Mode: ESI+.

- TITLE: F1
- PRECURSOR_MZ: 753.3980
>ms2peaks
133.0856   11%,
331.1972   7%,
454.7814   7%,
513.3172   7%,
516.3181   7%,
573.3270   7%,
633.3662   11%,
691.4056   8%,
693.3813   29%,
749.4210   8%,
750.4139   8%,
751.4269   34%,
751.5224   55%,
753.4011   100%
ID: No confident formula. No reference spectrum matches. Elutes at 404 s.

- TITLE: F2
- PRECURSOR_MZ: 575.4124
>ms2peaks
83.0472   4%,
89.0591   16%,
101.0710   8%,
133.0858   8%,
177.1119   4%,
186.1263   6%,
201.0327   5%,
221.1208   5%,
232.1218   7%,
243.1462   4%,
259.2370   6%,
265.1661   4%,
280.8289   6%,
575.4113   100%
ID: Tentative composition C29H60NaO9+. Another ion of the same compound would help confirm this. Elutes at 404 s.

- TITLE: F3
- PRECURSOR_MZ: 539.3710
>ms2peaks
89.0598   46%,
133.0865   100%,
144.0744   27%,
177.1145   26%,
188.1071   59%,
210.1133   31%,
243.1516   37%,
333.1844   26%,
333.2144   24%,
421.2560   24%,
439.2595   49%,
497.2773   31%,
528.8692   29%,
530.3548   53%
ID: Fragments with one fitting formula: 133.0865 C6H13O3+, 89.0598 C4H9O2+. No confident formula. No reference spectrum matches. Elutes at 407 s.

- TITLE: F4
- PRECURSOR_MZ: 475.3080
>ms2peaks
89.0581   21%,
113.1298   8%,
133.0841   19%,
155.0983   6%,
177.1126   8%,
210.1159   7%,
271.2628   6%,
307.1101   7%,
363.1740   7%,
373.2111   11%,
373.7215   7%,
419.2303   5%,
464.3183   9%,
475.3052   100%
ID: Tentative composition C28H43O6+. A better scan would help confirm this. Elutes at 408 s.

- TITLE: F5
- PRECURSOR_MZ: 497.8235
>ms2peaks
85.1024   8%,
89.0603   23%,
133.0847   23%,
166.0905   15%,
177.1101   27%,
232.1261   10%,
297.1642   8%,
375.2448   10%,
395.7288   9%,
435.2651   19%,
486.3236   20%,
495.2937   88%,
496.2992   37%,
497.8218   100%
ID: Fragments with one fitting formula: 89.0603 C4H9O2+. No confident formula. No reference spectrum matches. Elutes at 408 s.

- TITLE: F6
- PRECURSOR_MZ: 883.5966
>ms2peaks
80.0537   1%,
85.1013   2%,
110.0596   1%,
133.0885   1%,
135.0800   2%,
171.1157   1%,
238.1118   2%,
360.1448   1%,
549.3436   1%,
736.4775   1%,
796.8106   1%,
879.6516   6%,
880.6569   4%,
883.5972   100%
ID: Tentative composition C43H88NaO16+. Another ion of the same compound would help confirm this. Elutes at 410 s.

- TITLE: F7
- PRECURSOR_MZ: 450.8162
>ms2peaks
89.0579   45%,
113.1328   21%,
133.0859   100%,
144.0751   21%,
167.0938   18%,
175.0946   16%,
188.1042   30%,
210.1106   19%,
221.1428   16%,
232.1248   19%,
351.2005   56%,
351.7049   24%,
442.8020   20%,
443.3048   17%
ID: Fragments with one fitting formula: 133.0859 C6H13O3+, 113.1328 C8H17+. No confident formula. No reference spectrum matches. Elutes at 410 s.

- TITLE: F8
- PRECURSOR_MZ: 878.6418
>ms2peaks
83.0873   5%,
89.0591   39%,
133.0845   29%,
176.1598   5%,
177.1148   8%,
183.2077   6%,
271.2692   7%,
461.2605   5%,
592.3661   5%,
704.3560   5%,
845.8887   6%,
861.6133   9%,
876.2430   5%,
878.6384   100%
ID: Tentative composition C43H92NO16+. Elutes at 410 s.

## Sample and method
Organism or sample type: Homo sapiens
Instrument: maXis impact HD
Preparation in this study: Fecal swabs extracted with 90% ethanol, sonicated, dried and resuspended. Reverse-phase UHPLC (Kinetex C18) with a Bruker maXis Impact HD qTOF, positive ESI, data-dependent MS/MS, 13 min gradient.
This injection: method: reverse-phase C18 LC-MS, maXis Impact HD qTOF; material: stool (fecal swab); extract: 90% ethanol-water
Dataset: American Gut Phase 1 - Metabolomics
Accession: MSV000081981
